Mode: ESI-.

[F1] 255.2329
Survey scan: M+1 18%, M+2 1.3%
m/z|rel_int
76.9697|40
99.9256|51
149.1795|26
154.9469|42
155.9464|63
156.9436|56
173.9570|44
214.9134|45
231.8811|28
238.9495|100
Reads as inorganic or metal-containing ion. Elutes at 769 s. Collision energy 35.

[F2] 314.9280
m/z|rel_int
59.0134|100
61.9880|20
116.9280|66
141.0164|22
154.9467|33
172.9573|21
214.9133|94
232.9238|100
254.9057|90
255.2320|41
Reads as inorganic or metal-containing ion. Elutes at 769 s. Collision energy 35.

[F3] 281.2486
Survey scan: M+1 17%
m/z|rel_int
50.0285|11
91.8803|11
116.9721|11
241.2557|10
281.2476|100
Composition C18H33O2-; not identified further. Elutes at 770 s. Collision energy 35.

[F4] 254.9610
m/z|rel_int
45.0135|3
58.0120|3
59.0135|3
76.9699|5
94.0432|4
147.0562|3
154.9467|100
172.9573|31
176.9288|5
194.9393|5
Reads as inorganic or metal-containing ion. The spectrum may be mixed. Elutes at 770 s. Collision energy 35.

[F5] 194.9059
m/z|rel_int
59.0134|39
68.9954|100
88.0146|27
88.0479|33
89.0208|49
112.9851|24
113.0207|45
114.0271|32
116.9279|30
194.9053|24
No confident formula. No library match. The spectrum may be mixed. Elutes at 770 s. Collision energy 35.

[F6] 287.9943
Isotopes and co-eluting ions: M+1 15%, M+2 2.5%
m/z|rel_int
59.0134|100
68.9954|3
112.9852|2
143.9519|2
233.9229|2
Low-mass fragments fit 59.0134 C2H3O2-. Tentative formulas, best first: C8H8N3O5P2- (score 0.43, explains 65%). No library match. Elutes at 770 s. Collision energy 35.

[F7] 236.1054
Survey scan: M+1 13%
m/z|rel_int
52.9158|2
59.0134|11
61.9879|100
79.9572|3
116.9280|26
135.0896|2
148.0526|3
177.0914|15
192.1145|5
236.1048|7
Low-mass fragments fit 59.0134 C2H3O2-. Tentative formulas, best first: C9H19NO4P- (score 0.10, explains 69%). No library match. Elutes at 770 s. Collision energy 35.

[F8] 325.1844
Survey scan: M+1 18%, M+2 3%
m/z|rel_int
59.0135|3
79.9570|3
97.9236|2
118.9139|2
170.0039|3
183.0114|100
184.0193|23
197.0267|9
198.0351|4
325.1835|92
Tentatively 4-dodecan-6-ylbenzenesulfonic acid, CCCCCCC(CCCCC)c1ccc(S(=O)(=O)O)cc1 or a related isomer (C18H30O3S, [M-H]-). Class: Benzene and substituted derivatives. Elutes at 770 s. Collision energy 35.
Possible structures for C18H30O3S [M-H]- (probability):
- 4-dodecan-3-ylbenzenesulfonic acid, CCCCCCCCCC(CC)c1ccc(S(=O)(=O)O)cc1 (0.30)
- 4-dodecan-2-ylbenzenesulfonic acid, CCCCCCCCCCC(C)c1ccc(S(=O)(=O)O)cc1 (0.09)
- 4-dodecan-6-ylbenzenesulfonic acid, CCCCCCC(CCCCC)c1ccc(S(=O)(=O)O)cc1 (0.03)
- 4-(4,6,8-trimethylnonan-3-yl)benzenesulfonic acid, CCC(c1ccc(S(=O)(=O)O)cc1)C(C)CC(C)CC(C)C (0.03)
- other (0.55)
Annotated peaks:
- m/z 183.0114 C8H7O3S-
- m/z 184.0193 C8H8O3S-•
- m/z 197.0267 C9H9O3S-
- m/z 325.1835 precursor

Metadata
Sample origin: Homo sapiens
Acquired on: Thermo Orbitrap Fusion Lumos Tribrid
Method: HILIC negative
Time: day 28 after CAR T infusion
Material: bone marrow serum
Clinical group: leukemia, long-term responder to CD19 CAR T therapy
Treatment: CD19 CAR T cell therapy
Run details: sample source: Bone marrow serum
Dataset: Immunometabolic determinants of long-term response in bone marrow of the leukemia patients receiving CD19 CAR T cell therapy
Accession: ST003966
